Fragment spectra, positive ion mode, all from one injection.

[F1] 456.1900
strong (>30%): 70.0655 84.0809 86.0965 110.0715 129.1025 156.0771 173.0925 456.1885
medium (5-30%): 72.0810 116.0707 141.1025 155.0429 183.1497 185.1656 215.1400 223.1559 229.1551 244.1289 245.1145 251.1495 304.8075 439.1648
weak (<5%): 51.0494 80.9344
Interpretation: Neutral losses: NH3 to 439.1648. Fragments with one fitting formula: 173.0925 C7H13N2O3+, 141.1025 C7H13N2O+, 116.0707 C5H10NO2+, 110.0715 C5H8N3+, 86.0965 C5H12N+, 84.0809 C5H10N+, 72.0810 C4H10N+, 70.0655 C4H8N+. Possible markers: 110.0715 (histidine immonium), 86.0965 (leucine or isoleucine immonium), 84.0809 (lysine or pipecolate immonium). Ranked ion formulas (unconfirmed): C27H26N3O4+ (92% of fragment height); C20H31N3O7P+ (98% of fragment height); C25H27N3NaO4+ (98% of fragment height). tR 0.8 min.

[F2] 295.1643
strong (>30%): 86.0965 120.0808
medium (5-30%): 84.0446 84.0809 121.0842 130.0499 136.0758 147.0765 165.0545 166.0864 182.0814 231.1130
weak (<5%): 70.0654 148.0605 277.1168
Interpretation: Tentatively H-Leu-Tyr-OH, CC(C)CC(N)C(=O)NC(Cc1ccc(O)cc1)C(=O)O or a related isomer (C15H22N2O4, [M+H]+). Class: Carboxylic acids and derivatives. tR 0.6 min.
Ranked candidates for C15H22N2O4 [M+H]+: 54% H-Leu-Tyr-OH, CC(C)CC(N)C(=O)NC(Cc1ccc(O)cc1)C(=O)O; 11% Ile-Tyr, CCC(C)C(N)C(=O)NC(Cc1ccc(O)cc1)C(=O)O; 35% other
Peak assignments: 231.1130: C13H15N2O2+ loss of C2H8O2; 182.0814: C9H12NO3+; 166.0864: C9H12NO2+; 165.0545: C9H9O3+; 147.0765: C5H11N2O3+; 136.0758: C8H10NO+; 130.0499: C5H8NO3+; 120.0808: C8H10N+; 86.0965: C5H12N+; 84.0809: C5H10N+; 84.0446: C4H6NO+

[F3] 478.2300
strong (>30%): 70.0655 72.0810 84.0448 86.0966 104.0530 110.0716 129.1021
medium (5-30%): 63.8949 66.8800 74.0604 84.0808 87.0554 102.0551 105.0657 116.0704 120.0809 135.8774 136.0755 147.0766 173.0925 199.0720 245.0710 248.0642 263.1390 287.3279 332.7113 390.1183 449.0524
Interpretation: Fragments with one fitting formula: 173.0925 C7H13N2O3+, 147.0766 C5H11N2O3+, 120.0809 C8H10N+, 116.0704 C5H10NO2+, 110.0716 C5H8N3+, 105.0657 C3H9N2O2+, 102.0551 C4H8NO2+, 87.0554 C3H7N2O+, 86.0966 C5H12N+, 84.0808 C5H10N+, 84.0448 C4H6NO+, 74.0604 C3H8NO+, 72.0810 C4H10N+, 70.0655 C4H8N+. Possible markers: 110.0716 (histidine immonium), 86.0966 (leucine or isoleucine immonium), 84.0448 (glutamate or glutamine fragment). Ranked ion formulas (unconfirmed): C22H32N5O7+ (90% of fragment height). tR 2.0 min.

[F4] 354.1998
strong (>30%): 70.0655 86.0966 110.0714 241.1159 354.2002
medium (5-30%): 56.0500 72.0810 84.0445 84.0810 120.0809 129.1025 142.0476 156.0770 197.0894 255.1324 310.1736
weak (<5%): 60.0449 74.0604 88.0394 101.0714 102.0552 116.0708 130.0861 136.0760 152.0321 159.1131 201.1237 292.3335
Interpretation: Ion C15H29N3NaO5+, likely [M+Na]+ of C15H29N3O5; structure open. Class: Polypeptides. tR 2.2 min.
Ranked candidates for C15H29N3O5 [M+Na]+: 11% Val-Thr-Ile, CCC(C)C(NC(=O)C(NC(=O)C(N)C(C)C)C(C)O)C(=O)O; 3% Val-Thr-Leu, CC(C)CC(NC(=O)C(NC(=O)C(N)C(C)C)C(C)O)C(=O)O; 86% other
Peak assignments: 354.2002: C15H29N3NaO5+ (precursor); 310.1736: C13H25N3NaO4+ loss of C2H4O; 255.1324: C10H20N2NaO4+ loss of C5H9NO; 241.1159: C9H18N2NaO4+; 201.1237: C9H17N2O3+; 197.0894: C7H14N2NaO3+; 159.1131: C7H15N2O2+; 156.0770: C6H10N3O2+; 152.0321: C5H7NNaO3+; 142.0476: C4H9NNaO3+; 136.0760: C8H10NO+; 130.0861: C6H12NO2+; 120.0809: C8H10N+; 116.0708: C5H10NO2+; 110.0714: C5H8N3+; 102.0552: C4H8NO2+; 101.0714: C4H9N2O+; 88.0394: C3H6NO2+; 86.0966: C5H12N+; 84.0810: C5H10N+; 84.0445: C4H6NO+; 74.0604: C3H8NO+; 72.0810: C4H10N+; 70.0655: C4H8N+; 60.0449: C2H6NO+; 56.0500: C3H6N+

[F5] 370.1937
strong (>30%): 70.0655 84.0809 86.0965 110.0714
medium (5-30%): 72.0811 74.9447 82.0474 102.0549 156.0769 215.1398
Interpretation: Fragments with one fitting formula: 156.0769 C6H10N3O2+, 110.0714 C5H8N3+, 102.0549 C4H8NO2+, 86.0965 C5H12N+, 84.0809 C5H10N+, 72.0811 C4H10N+, 70.0655 C4H8N+. Possible markers: 110.0714 (histidine immonium), 86.0965 (leucine or isoleucine immonium), 84.0809 (lysine or pipecolate immonium). tR 1.2 min.

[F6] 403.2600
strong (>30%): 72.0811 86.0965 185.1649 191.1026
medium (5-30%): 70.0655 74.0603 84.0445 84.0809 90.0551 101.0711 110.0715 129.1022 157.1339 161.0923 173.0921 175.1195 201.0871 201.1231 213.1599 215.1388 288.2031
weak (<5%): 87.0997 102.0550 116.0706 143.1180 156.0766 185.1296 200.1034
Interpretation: Fragments with one fitting formula: 173.0921 C7H13N2O3+, 161.0923 C6H13N2O3+, 157.1339 C8H17N2O+, 110.0715 C5H8N3+, 101.0711 C4H9N2O+, 90.0551 C3H8NO2+, 86.0965 C5H12N+, 84.0809 C5H10N+, 84.0445 C4H6NO+, 74.0603 C3H8NO+, 72.0811 C4H10N+, 70.0655 C4H8N+. Possible markers: 86.0965 (leucine or isoleucine immonium), 70.0655 (proline immonium). Ranked ion formulas (unconfirmed): C23H35N2O4+ (90% of fragment height). tR 0.5 min.

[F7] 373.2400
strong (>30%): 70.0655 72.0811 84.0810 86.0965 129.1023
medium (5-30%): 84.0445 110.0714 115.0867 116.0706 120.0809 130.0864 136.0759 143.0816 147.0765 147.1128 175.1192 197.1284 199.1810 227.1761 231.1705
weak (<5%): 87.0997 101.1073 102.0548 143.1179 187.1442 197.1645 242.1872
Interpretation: Fragments with one fitting formula: 147.1128 C6H15N2O2+, 147.0765 C5H11N2O3+, 143.0816 C6H11N2O2+, 136.0759 C8H10NO+, 130.0864 C6H12NO2+, 120.0809 C8H10N+, 116.0706 C5H10NO2+, 115.0867 C5H11N2O+, 110.0714 C5H8N3+, 86.0965 C5H12N+, 84.0810 C5H10N+, 84.0445 C4H6NO+, 72.0811 C4H10N+, 70.0655 C4H8N+. Possible markers: 86.0965 (leucine or isoleucine immonium), 84.0810 (lysine or pipecolate immonium), 70.0655 (proline immonium). tR 2.1 min.

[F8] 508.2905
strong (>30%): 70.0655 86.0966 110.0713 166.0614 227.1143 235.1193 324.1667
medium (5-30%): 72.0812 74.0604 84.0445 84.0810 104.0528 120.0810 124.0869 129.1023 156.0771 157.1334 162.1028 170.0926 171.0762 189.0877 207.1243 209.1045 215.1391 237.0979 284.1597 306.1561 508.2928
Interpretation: Ion C23H38N7O6+, likely [M+H]+ of C23H37N7O6; structure open. Class: Polypeptides. tR 0.4 min.
Ranked candidates for C23H37N7O6 [M+H]+: 30% CC(C)CC(NC(=O)C(C)N)C(=O)N1CCCC1C(=O)NC(Cc1c[nH]cn1)C(=O)NC(C)C(=O)O; 7% CCC(C)C(NC(=O)C(C)N)C(=O)N1CCCC1C(=O)NC(Cc1cnc[nH]1)C(=O)NC(C)C(=O)O (in silico); 63% other
Peak assignments: 508.2928: C23H38N7O6+ (precursor); 324.1667: C14H22N5O4+; 306.1561: C14H20N5O3+; 284.1597: C13H22N3O4+; 237.0979: C10H13N4O3+; 235.1193: C11H15N4O2+; 227.1143: C9H15N4O3+; 215.1391: C10H19N2O3+; 209.1045: C11H15NO3+•; 207.1243: C10H15N4O+; 171.0762: C7H11N2O3+; 170.0926: C7H12N3O2+; 166.0614: C7H8N3O2+; 162.1028: C9H12N3+; 157.1334: C8H17N2O+; 156.0771: C6H10N3O2+; 124.0869: C6H10N3+; 120.0810: C8H10N+; 110.0713: C5H8N3+; 86.0966: C5H12N+; 84.0810: C5H10N+; 84.0445: C4H6NO+; 74.0604: C3H8NO+; 72.0812: C4H10N+; 70.0655: C4H8N+

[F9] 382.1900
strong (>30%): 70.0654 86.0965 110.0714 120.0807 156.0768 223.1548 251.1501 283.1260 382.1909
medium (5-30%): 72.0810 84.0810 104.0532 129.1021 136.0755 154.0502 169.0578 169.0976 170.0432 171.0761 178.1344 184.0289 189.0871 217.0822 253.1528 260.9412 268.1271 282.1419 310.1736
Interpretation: Fragments with one fitting formula: 171.0761 C7H11N2O3+, 169.0976 C8H13N2O2+, 156.0768 C6H10N3O2+, 154.0502 C7H8NO3+, 120.0807 C8H10N+, 110.0714 C5H8N3+, 86.0965 C5H12N+, 84.0810 C5H10N+, 72.0810 C4H10N+, 70.0654 C4H8N+. Possible markers: 120.0807 (phenylalanine immonium), 110.0714 (histidine immonium), 86.0965 (leucine or isoleucine immonium). tR 1.2 min.

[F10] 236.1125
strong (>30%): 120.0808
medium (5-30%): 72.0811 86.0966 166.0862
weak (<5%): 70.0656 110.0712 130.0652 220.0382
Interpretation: Composition C9H18NO6+; not identified further. A better scan would help confirm this. tR 1.0 min.

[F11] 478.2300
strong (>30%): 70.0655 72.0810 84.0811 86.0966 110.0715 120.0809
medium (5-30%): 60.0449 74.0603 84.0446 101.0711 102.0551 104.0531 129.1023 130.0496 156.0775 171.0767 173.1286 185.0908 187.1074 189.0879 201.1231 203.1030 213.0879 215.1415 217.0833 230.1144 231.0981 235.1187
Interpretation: Ion C22H32N5O7+, likely [M+H]+ of C22H31N5O7; structure open. Class: Polypeptides. A better scan would help confirm this. tR 0.6 min.
Ranked candidates for C22H31N5O7 [M+H]+: 18% NC(=O)CCC(NC(=O)C(CO)NC(=O)C(Cc1ccccc1)NC(=O)C1CCCN1)C(=O)O (in silico); 82% other
Peak assignments: 231.0981: C9H15N2O5+; 230.1144: C9H16N3O4+; 213.0879: C9H13N2O4+; 203.1030: C8H15N2O4+; 201.1231: C9H17N2O3+; 189.0879: C7H13N2O4+; 187.1074: C8H15N2O3+; 173.1286: C8H17N2O2+; 171.0767: C7H11N2O3+; 156.0775: C6H10N3O2+; 130.0496: C5H8NO3+; 120.0809: C8H10N+; 110.0715: C5H8N3+; 102.0551: C4H8NO2+; 101.0711: C4H9N2O+; 86.0966: C5H12N+; 84.0811: C5H10N+; 84.0446: C4H6NO+; 74.0603: C3H8NO+; 72.0810: C4H10N+; 70.0655: C4H8N+; 60.0449: C2H6NO+

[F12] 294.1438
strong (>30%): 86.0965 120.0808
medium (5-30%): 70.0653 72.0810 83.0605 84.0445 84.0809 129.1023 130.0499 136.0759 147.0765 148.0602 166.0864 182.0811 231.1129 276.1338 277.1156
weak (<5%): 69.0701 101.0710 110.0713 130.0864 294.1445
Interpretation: Tentatively Gln-Phe, NC(=O)CCC(N)C(=O)NC(Cc1ccccc1)C(=O)O or a related isomer (C14H19N3O4, [M+H]+). Class: Carboxylic acids and derivatives. tR 0.5 min.
Ranked candidates for C14H19N3O4 [M+H]+: 42% Gln-Phe, NC(=O)CCC(N)C(=O)NC(Cc1ccccc1)C(=O)O; 3% Phe-Gln, NC(=O)CCC(NC(=O)C(N)Cc1ccccc1)C(=O)O; 55% other
Peak assignments: 294.1445: C14H20N3O4+ (precursor); 276.1338: C14H18N3O3+ loss of H2O; 231.1129: C13H15N2O2+ loss of CH5NO2; 182.0811: C9H12NO3+; 166.0864: C9H12NO2+; 148.0602: C5H10NO4+; 147.0765: C5H11N2O3+; 136.0759: C8H10NO+; 130.0499: C5H8NO3+; 120.0808: C8H10N+; 110.0713: C5H8N3+; 86.0965: C5H12N+; 84.0809: C5H10N+; 84.0445: C4H6NO+; 83.0605: C4H7N2+; 72.0810: C4H10N+; 70.0653: C4H8N+

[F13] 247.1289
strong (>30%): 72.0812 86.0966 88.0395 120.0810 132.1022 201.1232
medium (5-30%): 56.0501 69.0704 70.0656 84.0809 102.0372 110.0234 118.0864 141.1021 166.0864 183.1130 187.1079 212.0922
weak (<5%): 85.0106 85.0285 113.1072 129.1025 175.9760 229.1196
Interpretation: Ion C10H19N2O5+, likely [M+H]+ of C10H18N2O5; structure open. Class: Carboxylic acids and derivatives. tR 0.9 min.
Ranked candidates for C10H18N2O5 [M+H]+: 30% Asp-Ile, CCC(C)C(NC(=O)C(N)CC(=O)O)C(=O)O; 18% aspartylleucine, CC(C)CC(NC(=O)C(N)CC(=O)O)C(=O)O; 52% other
Peak assignments: 212.0922: C10H14NO4+ loss of H2O + NH3; 201.1232: C9H17N2O3+ loss of CH2O2; 187.1079: C8H15N2O3+ loss of C2H4O2; 183.1130: C9H15N2O2+ loss of CH2O2 + H2O; 166.0864: C9H12NO2+ loss of CH7NO3; 141.1021: C7H13N2O+; 132.1022: C6H14NO2+; 120.0810: C8H10N+; 118.0864: C5H12NO2+; 110.0234: C5H4NO2+; 88.0395: C3H6NO2+; 86.0966: C5H12N+; 84.0809: C5H10N+; 72.0812: C4H10N+; 70.0656: C4H8N+; 69.0704: C5H9+; 56.0501: C3H6N+

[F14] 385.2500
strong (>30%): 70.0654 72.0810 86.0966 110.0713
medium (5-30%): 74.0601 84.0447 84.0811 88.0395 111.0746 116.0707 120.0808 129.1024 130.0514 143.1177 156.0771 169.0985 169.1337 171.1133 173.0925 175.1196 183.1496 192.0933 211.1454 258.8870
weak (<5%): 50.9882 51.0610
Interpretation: Fragments with one fitting formula: 173.0925 C7H13N2O3+, 171.1133 C8H15N2O2+, 169.1337 C9H17N2O+, 156.0771 C6H10N3O2+, 120.0808 C8H10N+, 116.0707 C5H10NO2+, 110.0713 C5H8N3+, 88.0395 C3H6NO2+, 86.0966 C5H12N+, 84.0811 C5H10N+, 84.0447 C4H6NO+, 74.0601 C3H8NO+, 72.0810 C4H10N+, 70.0654 C4H8N+. Possible markers: 110.0713 (histidine immonium), 86.0966 (leucine or isoleucine immonium), 70.0654 (proline immonium). tR 2.0 min.

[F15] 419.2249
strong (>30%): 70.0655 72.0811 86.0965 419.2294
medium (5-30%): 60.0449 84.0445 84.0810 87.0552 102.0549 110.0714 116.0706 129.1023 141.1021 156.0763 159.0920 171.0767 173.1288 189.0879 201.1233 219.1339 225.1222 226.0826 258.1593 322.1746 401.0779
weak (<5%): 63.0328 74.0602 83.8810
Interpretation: Fragments with one fitting formula: 173.1288 C8H17N2O2+, 171.0767 C7H11N2O3+, 159.0920 C10H11N2+, 156.0763 C6H10N3O2+, 141.1021 C7H13N2O+, 116.0706 C5H10NO2+, 110.0714 C5H8N3+, 102.0549 C4H8NO2+, 87.0552 C3H7N2O+, 86.0965 C5H12N+, 84.0810 C5H10N+, 84.0445 C4H6NO+, 72.0811 C4H10N+, 70.0655 C4H8N+, 60.0449 C2H6NO+. Possible markers: 110.0714 (histidine immonium), 86.0965 (leucine or isoleucine immonium), 84.0810 (lysine or pipecolate immonium). Ranked ion formulas (unconfirmed): C16H31N6O7+ (100% of fragment height). tR 1.9 min.

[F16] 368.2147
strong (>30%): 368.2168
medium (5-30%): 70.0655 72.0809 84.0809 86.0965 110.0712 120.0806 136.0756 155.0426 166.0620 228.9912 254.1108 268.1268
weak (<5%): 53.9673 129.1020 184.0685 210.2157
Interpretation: Ion C16H31N3NaO5+, likely [M+Na]+ of C16H31N3O5; structure open. Class: Polypeptides. Another ion of the same compound would help confirm this. tR 1.8 min.
Peak assignments: 368.2168: C16H31N3NaO5+ (precursor); 268.1268: C10H19N3NaO4+; 254.1108: C9H17N3NaO4+; 184.0685: C5H11N3NaO3+; 155.0426: C4H8N2NaO3+; 136.0756: C8H10NO+; 120.0806: C8H10N+; 110.0712: C5H8N3+; 86.0965: C5H12N+; 84.0809: C5H10N+; 72.0809: C4H10N+; 70.0655: C4H8N+

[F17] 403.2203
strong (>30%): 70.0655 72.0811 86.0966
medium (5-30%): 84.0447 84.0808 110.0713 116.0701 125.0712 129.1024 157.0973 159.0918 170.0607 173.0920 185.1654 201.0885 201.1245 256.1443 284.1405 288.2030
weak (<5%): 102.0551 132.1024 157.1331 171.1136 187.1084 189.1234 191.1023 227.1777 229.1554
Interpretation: Ion C17H31N4O7+, likely [M+H]+ of C17H30N4O7; structure open. tR 1.2 min.
Peak assignments: 284.1405: C16H18N3O2+; 256.1443: C15H18N3O+; 229.1554: C11H21N2O3+; 201.1245: C9H17N2O3+; 191.1023: C7H15N2O4+; 189.1234: C8H17N2O3+; 187.1084: C8H15N2O3+; 185.1654: C10H21N2O+; 173.0920: C7H13N2O3+; 171.1136: C8H15N2O2+; 170.0607: C11H8NO+; 159.0918: C10H11N2+; 157.1331: C8H17N2O+; 157.0973: C7H13N2O2+; 132.1024: C6H14NO2+; 125.0712: C6H9N2O+; 116.0701: C5H10NO2+; 110.0713: C5H8N3+; 102.0551: C4H8NO2+; 86.0966: C5H12N+; 84.0808: C5H10N+; 84.0447: C4H6NO+; 72.0811: C4H10N+; 70.0655: C4H8N+

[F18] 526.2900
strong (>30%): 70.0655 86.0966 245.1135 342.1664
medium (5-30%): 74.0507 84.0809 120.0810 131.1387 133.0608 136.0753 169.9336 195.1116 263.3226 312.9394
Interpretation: Tentatively CCC(C)C(N)C(=O)NC(C)C(=O)N1CCCC1C(=O)N1CCCC1C(=O)NC(CCC(=O)O)C(=O)O or a related isomer (C24H39N5O8, [M+H]+). Class: Polypeptides. tR 1.3 min.
Ranked candidates for C24H39N5O8 [M+H]+: 21% CCC(C)C(N)C(=O)NC(C)C(=O)N1CCCC1C(=O)N1CCCC1C(=O)NC(CCC(=O)O)C(=O)O; 3% CC(C)CC(N)C(=O)NC(C)C(=O)N1CCCC1C(=O)N1CCCC1C(=O)NC(CCC(=O)O)C(=O)O (in silico); 76% other
Peak assignments: 342.1664: C15H24N3O6+; 245.1135: C10H17N2O5+; 136.0753: C8H10NO+; 133.0608: C4H9N2O3+; 120.0810: C8H10N+; 86.0966: C5H12N+; 84.0809: C5H10N+; 70.0655: C4H8N+

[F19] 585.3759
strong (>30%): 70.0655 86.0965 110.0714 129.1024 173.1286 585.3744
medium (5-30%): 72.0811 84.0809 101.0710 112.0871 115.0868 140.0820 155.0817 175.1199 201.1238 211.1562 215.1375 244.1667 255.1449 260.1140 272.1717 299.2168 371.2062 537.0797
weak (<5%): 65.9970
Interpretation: Fragments with one fitting formula: 173.1286 C8H17N2O2+, 155.0817 C7H11N2O2+, 140.0820 C6H10N3O+, 115.0868 C5H11N2O+, 112.0871 C5H10N3+, 110.0714 C5H8N3+, 101.0710 C4H9N2O+, 86.0965 C5H12N+, 84.0809 C5H10N+, 72.0811 C4H10N+, 70.0655 C4H8N+. Possible markers: 110.0714 (histidine immonium), 86.0965 (leucine or isoleucine immonium), 84.0809 (lysine or pipecolate immonium). tR 0.6 min.

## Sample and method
Sample origin: Mus musculus
Instrument: Q Exactive
Material: jejunum
Method: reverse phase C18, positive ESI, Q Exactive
Extract: methanol-water (1:1)
Data set: ABX 3D Mouse Plates 1-16
Repository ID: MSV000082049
